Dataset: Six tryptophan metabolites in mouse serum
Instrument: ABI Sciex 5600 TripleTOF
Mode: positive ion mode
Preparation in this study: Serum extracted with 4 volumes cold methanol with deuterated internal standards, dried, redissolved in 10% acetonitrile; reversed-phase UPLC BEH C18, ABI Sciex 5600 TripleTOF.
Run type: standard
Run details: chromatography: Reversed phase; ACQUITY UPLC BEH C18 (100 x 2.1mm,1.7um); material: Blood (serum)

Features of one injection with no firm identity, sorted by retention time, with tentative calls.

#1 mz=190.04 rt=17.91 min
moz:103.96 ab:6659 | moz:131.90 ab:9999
Likely inorganic or metal-containing ion. A better scan would help confirm this.

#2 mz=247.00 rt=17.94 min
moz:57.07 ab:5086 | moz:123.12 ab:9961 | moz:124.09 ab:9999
Likely inorganic or metal-containing ion. A better scan would help confirm this.

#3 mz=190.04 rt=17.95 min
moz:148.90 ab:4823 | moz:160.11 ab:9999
Likely inorganic or metal-containing ion. A better scan would help confirm this.
